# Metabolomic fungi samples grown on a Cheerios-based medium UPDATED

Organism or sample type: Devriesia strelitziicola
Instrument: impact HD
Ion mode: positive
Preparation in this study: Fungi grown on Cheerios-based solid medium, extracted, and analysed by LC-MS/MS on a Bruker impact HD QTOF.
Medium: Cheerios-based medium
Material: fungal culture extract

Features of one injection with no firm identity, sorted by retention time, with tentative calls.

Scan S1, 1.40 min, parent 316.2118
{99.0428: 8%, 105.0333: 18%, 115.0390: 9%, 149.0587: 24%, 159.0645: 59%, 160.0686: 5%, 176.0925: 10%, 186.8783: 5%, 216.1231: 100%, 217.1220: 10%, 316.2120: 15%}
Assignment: Tentatively COC(=O)CCC(=O)OCCN1C(C)(C)CC(O)CC1(C)C or a related isomer (C16H29NO5, [M+H]+).
Fragment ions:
- 105.0333 C7H5O+
- 115.0390 C5H7O3+
- 159.0645 C7H11O4+ (loss of C9H19NO)
- 176.0925 C7H14NO4+ (loss of C9H16O)
- 216.1231 C10H18NO4+ (loss of C6H12O)
- 217.1220 C14H17O2+ (loss of C2H13NO3)
- 316.2120 precursor
Structure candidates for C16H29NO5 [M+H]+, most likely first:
- 0.41 COC(=O)CCC(=O)OCCN1C(C)(C)CC(O)CC1(C)C
- 0.07 C=C(CC(=O)OC)OOCCN1C(C)(C)CC(O)CC1(C)C
- 0.05 COC(=O)CCC(=O)OCCN1C(C)(C)CCC(O)C1(C)C
- 0.47 none of these

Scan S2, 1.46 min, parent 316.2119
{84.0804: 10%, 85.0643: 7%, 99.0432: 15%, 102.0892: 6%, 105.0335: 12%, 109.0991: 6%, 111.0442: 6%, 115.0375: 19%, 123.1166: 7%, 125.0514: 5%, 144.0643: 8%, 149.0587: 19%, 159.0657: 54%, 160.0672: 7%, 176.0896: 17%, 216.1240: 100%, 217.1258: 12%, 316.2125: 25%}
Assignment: Composition C16H30NO5+; not identified further. A better scan would help confirm this.

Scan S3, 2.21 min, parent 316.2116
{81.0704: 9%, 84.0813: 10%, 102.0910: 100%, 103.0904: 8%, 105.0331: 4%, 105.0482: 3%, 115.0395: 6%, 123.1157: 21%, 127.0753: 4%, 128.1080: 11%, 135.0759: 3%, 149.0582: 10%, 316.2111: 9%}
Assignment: Ion C16H30NO5+, likely [M+H]+ of C16H29NO5; structure open. Class: Fatty Acyls.
Fragment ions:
- 81.0704 C6H9+
- 84.0813 C5H10N+
- 102.0910 C5H12NO+
- 115.0395 C5H7O3+
- 316.2111 precursor
Structure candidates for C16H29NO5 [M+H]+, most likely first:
- 0.11 COC(=O)CCC(=O)OCCN1C(C)(C)CC(O)CC1(C)C
- 0.03 CC1(C)CC(OC(=O)CCCC(=O)O)CC(C)(C)N1CCO (in silico)
- 0.03 COC(=O)CCC(=O)OC1CC(C)(C)N(CCO)C(C)(C)C1 (in silico)
- 0.83 none of these

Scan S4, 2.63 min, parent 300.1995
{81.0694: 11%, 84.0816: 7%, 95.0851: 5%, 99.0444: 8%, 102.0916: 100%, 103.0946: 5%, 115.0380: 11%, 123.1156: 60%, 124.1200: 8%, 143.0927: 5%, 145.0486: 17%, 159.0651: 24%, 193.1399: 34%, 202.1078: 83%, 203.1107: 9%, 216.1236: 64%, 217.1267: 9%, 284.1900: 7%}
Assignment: Likely magnesium adduct ion: MgC12H31NO4Na+.

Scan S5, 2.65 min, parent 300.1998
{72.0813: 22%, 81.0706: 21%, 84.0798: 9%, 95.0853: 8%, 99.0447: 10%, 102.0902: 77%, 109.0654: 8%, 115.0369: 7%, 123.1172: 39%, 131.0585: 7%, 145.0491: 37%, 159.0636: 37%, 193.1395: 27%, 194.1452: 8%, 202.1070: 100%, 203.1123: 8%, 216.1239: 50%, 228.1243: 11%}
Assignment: Likely magnesium adduct ion: MgC12H31NO4Na+.

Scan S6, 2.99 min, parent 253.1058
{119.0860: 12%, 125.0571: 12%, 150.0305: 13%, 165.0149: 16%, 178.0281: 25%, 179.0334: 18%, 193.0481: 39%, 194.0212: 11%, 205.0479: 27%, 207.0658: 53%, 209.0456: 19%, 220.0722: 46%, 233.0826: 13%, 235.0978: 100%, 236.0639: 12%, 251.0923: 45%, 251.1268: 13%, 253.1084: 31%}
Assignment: Low-mass fragments fit 119.0860 C9H11+.

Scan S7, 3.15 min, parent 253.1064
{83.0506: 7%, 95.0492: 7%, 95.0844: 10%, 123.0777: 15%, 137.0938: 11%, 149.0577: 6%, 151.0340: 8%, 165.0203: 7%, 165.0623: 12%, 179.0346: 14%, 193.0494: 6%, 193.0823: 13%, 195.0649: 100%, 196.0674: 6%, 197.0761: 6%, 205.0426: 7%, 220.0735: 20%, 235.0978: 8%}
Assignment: Low-mass fragments fit 95.0492 C6H7O+. Tentative formulas, best first: C12H14N4NaO+, score 0.09.

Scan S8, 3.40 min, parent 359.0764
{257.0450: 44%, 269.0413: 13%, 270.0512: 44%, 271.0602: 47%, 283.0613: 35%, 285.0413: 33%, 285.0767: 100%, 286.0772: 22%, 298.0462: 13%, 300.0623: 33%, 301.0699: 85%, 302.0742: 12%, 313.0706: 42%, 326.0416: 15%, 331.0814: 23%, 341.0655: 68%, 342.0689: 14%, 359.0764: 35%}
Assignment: Ion C18H15O8+, likely [M+H]+ of C18H14O8; structure open.
Fragment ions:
- 257.0450 C14H9O5+ (loss of C4H6O3)
- 270.0512 C15H10O5+•
- 271.0602 C15H11O5+ (loss of C3H4O3)
- 298.0462 C16H10O6+•
- 300.0623 C16H12O6+•
- 301.0699 C16H13O6+ (loss of C2H2O2)
- 313.0706 C17H13O6+ (loss of CH2O2)
- 326.0416 C17H10O7+•
- 331.0814 C17H15O7+ (loss of CO)
- 341.0655 C18H13O7+ (loss of H2O)
- 359.0764 precursor

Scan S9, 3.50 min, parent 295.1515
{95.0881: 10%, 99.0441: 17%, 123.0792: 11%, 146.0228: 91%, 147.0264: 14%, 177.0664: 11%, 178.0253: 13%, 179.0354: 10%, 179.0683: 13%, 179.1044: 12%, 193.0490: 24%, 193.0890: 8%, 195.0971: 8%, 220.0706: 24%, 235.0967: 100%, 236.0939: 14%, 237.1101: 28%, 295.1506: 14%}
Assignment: Low-mass fragments fit 99.0441 C5H7O2+.

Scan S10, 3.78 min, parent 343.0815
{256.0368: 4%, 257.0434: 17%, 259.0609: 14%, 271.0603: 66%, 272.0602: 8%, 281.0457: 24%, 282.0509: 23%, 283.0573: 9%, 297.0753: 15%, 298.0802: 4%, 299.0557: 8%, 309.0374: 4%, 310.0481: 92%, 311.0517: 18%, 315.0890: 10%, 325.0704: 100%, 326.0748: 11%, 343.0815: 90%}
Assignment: Tentatively Hydroxydihydrosterigmatocystin, COc1cc2c(c3oc4cccc(O)c4c(=O)c13)C1CC(O)OC1O2 or a related isomer (C18H14O7, [M+H]+). Class: Benzopyrans.
Fragment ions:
- 257.0434 C14H9O5+ (loss of C4H6O2)
- 259.0609 C14H11O5+ (loss of C4H4O2)
- 271.0603 C15H11O5+ (loss of C3H4O2)
- 297.0753 C17H13O5+ (loss of CH2O2)
- 299.0557 C16H11O6+ (loss of C2H4O)
- 310.0481 C17H10O6+•
- 325.0704 C18H13O6+ (loss of H2O)
- 343.0815 precursor

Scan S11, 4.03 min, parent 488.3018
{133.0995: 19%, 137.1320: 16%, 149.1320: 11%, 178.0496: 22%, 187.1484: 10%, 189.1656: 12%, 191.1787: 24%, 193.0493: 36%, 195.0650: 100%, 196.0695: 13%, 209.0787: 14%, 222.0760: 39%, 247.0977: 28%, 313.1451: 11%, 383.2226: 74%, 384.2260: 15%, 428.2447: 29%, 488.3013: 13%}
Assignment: Ion C28H42NO6+, likely [M+H]+ of C28H41NO6; structure open.
Fragment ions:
- 137.1320 C10H17+
- 149.1320 C11H17+
- 178.0496 C9H8NO3+
- 187.1484 C14H19+
- 191.1787 C14H23+
- 193.0493 C10H9O4+
- 195.0650 C10H11O4+
- 222.0760 C11H12NO4+
- 383.2226 C24H31O4+ (loss of C4H11NO2)
- 488.3013 precursor

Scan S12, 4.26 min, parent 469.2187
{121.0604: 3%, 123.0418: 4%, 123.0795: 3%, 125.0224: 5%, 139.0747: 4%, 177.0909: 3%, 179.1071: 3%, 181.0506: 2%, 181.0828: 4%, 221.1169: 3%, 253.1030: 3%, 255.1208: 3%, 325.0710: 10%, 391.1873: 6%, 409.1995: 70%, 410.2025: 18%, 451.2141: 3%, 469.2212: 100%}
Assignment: Best ion formula, uncertain: C25H34NaO7+. A better scan would help confirm this.
Fragment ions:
- 123.0795 C8H11O+
- 125.0224 C6H5O3+
- 139.0747 C8H11O2+
- 179.1071 C11H15O2+
- 255.1208 C11H20NaO5+
- 391.1873 C23H28NaO4+ (loss of C2H6O3)
- 409.1995 C23H30NaO5+ (loss of C2H4O2)
- 469.2212 precursor
Structure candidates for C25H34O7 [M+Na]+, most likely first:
- 0.10 Acetylstrophanthidin, CC(=O)OC1CCC2(C=O)C3CCC4(C)C(C5=CC(=O)OC5)CCC4(O)C3CCC2(O)C1
- 0.05 Stachybomycin D, CC(=O)OC1C(O)CC2(C)C(CCC(C)C23Cc2c(O)cc(CO)c(C=O)c2O3)C1(C)C
- 0.85 none of these

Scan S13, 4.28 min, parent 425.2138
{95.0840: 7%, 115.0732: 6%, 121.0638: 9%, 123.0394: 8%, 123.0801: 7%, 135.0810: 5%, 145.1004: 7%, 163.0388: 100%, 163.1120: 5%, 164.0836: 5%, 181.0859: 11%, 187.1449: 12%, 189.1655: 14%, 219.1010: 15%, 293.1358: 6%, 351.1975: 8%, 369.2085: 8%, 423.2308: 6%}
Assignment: Low-mass fragments fit 163.1120 C11H15O+, 123.0801 C8H11O+.

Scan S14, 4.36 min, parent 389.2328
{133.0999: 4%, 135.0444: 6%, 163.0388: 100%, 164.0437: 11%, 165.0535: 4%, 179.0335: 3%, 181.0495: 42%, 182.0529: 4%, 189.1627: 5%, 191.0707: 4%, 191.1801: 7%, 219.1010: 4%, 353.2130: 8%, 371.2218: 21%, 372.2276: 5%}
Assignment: Tentatively Mer-NF5003E, CC1CCC2C(C)(C)C(O)CCC2(C)C12Cc1c(O)cc(CO)c(C=O)c1O2 or a related isomer (C23H32O5, [M+H]+).
Fragment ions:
- 135.0444 C8H7O2+
- 163.0388 C9H7O3+
- 181.0495 C9H9O4+
- 189.1627 C14H21+
- 191.1801 C14H23+ (loss of C9H10O5)
- 371.2218 C23H31O4+ (loss of H2O)
Structure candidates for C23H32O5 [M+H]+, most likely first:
- 0.35 Mer-NF5003E, CC1CCC2C(C)(C)C(O)CCC2(C)C12Cc1c(O)cc(CO)c(C=O)c1O2
- 0.19 Myrothecisin D, CC1CCC2C(=CCC(O)C2(C)C)C1(C)Cc1c(O)cc(CO)c(C=O)c1O
- 0.13 CC1CCC2C(C)(C)C(O)CCC2(C)C12Cc1c(cc(CO)c(C=O)c1O)O2
- 0.33 none of these

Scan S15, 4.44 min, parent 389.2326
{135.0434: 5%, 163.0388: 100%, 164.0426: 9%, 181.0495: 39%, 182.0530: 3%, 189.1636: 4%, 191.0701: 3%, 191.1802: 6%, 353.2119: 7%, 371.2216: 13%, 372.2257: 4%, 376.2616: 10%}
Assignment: Tentatively Mer-NF5003E, CC1CCC2C(C)(C)C(O)CCC2(C)C12Cc1c(O)cc(CO)c(C=O)c1O2 or a related isomer (C23H32O5, [M+H]+).
Fragment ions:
- 135.0434 C8H7O2+
- 163.0388 C9H7O3+
- 181.0495 C9H9O4+
- 191.1802 C14H23+ (loss of C9H10O5)
- 353.2119 C23H29O3+ (loss of 2 H2O)
- 371.2216 C23H31O4+ (loss of H2O)
Structure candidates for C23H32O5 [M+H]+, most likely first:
- 0.36 Mer-NF5003E, CC1CCC2C(C)(C)C(O)CCC2(C)C12Cc1c(O)cc(CO)c(C=O)c1O2
- 0.19 Myrothecisin D, CC1CCC2C(=CCC(O)C2(C)C)C1(C)Cc1c(O)cc(CO)c(C=O)c1O
- 0.13 CC1CCC2C(C)(C)C(O)CCC2(C)C12Cc1c(cc(CO)c(C=O)c1O)O2
- 0.32 none of these

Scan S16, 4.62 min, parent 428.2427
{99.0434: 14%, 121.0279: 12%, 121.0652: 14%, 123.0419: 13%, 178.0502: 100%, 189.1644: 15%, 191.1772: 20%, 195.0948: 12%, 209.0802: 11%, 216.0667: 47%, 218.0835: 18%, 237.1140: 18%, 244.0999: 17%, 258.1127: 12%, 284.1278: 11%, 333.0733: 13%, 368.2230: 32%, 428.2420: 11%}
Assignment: Best ion formula, uncertain: C25H34NO5+.
Fragment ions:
- 99.0434 C5H7O2+
- 121.0279 C7H5O2+
- 121.0652 C8H9O+
- 178.0502 C9H8NO3+
- 189.1644 C14H21+
- 258.1127 C15H16NO3+ (loss of C10H18O2)
- 284.1278 C17H18NO3+ (loss of C8H16O2)
- 368.2230 C23H30NO3+ (loss of C2H4O2)
- 428.2420 precursor
Structure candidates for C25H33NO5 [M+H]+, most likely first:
- 0.21 Stachybomycin E, CC(=O)OC1CCC2(C)C(CCC(C)C23Cc2c(O)cc4c(c2O3)CN=C4O)C1(C)C
- 0.09 Acetylstachyflin, CC(=O)OC1CCC23Oc4c(c(O)cc5c4CN=C5O)CC2(C)C(C)CCC3C1(C)C
- 0.04 Memnobotrin A, CC(=O)OC1CCC2(C)C3Cc4c(O)cc5c(c4OC3(C)CCC2C1(C)C)CN=C5O
- 0.66 none of these

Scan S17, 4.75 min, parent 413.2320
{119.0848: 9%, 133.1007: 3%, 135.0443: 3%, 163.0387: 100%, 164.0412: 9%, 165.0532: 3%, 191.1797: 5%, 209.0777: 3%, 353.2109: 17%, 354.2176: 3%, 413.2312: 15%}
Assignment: Tentatively Stachybotrysin B, CC(=O)OC1CCC2(C)C(CCC(C)C23Cc2c(O)cc(CO)c(C=O)c2O3)C1(C)C or a related isomer (C25H34O6, [M+H-H2O]+).
Fragment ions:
- 119.0848 C9H11+
- 163.0387 C9H7O3+
- 191.1797 C14H23+
- 353.2109 C23H29O3+ (loss of C2H4O2)
- 413.2312 precursor
Structure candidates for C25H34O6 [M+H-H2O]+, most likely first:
- 0.06 Stachybotrysin B, CC(=O)OC1CCC2(C)C(CCC(C)C23Cc2c(O)cc(CO)c(C=O)c2O3)C1(C)C
- 0.05 Myrothecisin C, CC(=O)OC1CC=C2C(CCC(C)C2(C)Cc2c(O)cc(CO)c(C=O)c2O)C1(C)C
- 0.89 none of these

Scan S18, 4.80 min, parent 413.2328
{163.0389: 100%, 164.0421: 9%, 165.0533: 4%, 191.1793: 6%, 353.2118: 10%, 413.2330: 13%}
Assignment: Tentatively Stachybotrysin B, CC(=O)OC1CCC2(C)C(CCC(C)C23Cc2c(O)cc(CO)c(C=O)c2O3)C1(C)C or a related isomer (C25H34O6, [M+H-H2O]+).
Fragment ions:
- 163.0389 C9H7O3+
- 191.1793 C14H23+
- 353.2118 C23H29O3+ (loss of C2H4O2)
- 413.2330 precursor
Structure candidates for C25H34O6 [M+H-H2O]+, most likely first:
- 0.06 Stachybotrysin B, CC(=O)OC1CCC2(C)C(CCC(C)C23Cc2c(O)cc(CO)c(C=O)c2O3)C1(C)C
- 0.05 Myrothecisin C, CC(=O)OC1CC=C2C(CCC(C)C2(C)Cc2c(O)cc(CO)c(C=O)c2O)C1(C)C
- 0.89 none of these

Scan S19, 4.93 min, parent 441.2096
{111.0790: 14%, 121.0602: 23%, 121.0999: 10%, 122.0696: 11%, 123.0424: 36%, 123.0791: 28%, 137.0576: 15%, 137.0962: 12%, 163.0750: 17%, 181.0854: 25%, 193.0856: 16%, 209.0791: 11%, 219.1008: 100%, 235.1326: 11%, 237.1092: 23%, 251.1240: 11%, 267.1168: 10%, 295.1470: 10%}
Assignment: Low-mass fragments fit 137.0962 C9H13O+.

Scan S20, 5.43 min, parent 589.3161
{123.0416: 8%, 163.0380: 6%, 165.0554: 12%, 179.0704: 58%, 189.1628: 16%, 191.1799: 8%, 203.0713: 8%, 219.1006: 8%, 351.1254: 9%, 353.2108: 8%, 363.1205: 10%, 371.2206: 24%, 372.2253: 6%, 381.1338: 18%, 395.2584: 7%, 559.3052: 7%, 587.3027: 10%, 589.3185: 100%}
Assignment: Best ion formula, uncertain: C36H45O7+.
Fragment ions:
- 163.0380 C9H7O3+
- 165.0554 C9H9O3+
- 179.0704 C10H11O3+
- 189.1628 C14H21+
- 191.1799 C14H23+
- 219.1006 C13H15O3+
- 353.2108 C23H29O3+
- 371.2206 C23H31O4+
- 381.1338 C22H21O6+
- 395.2584 C26H35O3+ (loss of C10H10O4)
- 559.3052 C35H43O6+ (loss of CH2O)
- 589.3185 precursor

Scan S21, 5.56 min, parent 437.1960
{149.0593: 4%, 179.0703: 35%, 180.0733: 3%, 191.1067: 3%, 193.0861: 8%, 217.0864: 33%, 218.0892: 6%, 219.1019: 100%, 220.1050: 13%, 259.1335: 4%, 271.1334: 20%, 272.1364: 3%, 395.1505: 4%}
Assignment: Best ion formula, uncertain: C26H29O6+.
Fragment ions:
- 179.0703 C10H11O3+
- 193.0861 C11H13O3+
- 217.0864 C13H13O3+
- 219.1019 C13H15O3+
- 271.1334 C17H19O3+ (loss of C9H10O3)

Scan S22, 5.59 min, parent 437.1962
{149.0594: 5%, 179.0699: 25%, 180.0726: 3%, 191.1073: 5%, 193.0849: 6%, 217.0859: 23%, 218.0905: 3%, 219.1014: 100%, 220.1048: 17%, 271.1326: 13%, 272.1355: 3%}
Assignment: Best ion formula, uncertain: C26H29O6+.
Fragment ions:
- 149.0594 C9H9O2+
- 179.0699 C10H11O3+
- 191.1073 C12H15O2+
- 193.0849 C11H13O3+
- 217.0859 C13H13O3+
- 219.1014 C13H15O3+
- 271.1326 C17H19O3+ (loss of C9H10O3)

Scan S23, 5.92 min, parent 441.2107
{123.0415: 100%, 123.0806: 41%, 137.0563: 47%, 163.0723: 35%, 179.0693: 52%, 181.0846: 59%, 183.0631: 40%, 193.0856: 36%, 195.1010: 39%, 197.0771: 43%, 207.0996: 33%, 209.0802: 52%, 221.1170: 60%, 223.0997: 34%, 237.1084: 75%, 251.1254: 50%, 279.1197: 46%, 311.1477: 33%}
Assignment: Best ion formula, uncertain: C22H33O9+. A better scan would help confirm this.

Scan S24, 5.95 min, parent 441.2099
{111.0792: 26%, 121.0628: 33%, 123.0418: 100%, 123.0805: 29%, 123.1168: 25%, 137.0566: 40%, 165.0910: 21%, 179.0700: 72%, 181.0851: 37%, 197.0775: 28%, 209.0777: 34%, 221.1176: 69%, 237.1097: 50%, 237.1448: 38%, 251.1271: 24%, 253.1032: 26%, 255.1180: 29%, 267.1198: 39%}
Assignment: Ion C20H34NaO9+, likely [M+Na]+ of C20H34O9; structure open. A better scan would help confirm this.
Fragment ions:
- 121.0628 C6H10NaO+
- 123.0805 C8H11O+
- 123.1168 C9H15+
- 165.0910 C10H13O2+
- 179.0700 C10H11O3+
- 197.0775 C8H14NaO4+
- 221.1176 C13H17O3+
- 251.1271 C14H19O4+ (loss of C6H15NaO5)
- 267.1198 C12H20NaO5+ (loss of C8H14O4)

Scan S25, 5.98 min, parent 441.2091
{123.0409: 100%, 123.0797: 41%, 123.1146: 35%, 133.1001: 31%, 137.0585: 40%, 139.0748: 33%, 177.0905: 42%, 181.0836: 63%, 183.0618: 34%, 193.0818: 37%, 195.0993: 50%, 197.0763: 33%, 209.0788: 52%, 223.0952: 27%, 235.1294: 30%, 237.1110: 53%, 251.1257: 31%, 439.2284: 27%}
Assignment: Best ion formula, uncertain: C20H34NaO9+. A better scan would help confirm this.
Fragment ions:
- 123.0797 C8H11O+
- 139.0748 C8H11O2+
- 177.0905 C11H13O2+
- 183.0618 C7H12NaO4+
- 195.0993 C9H16NaO3+
- 251.1257 C12H20NaO4+ (loss of C8H14O5)
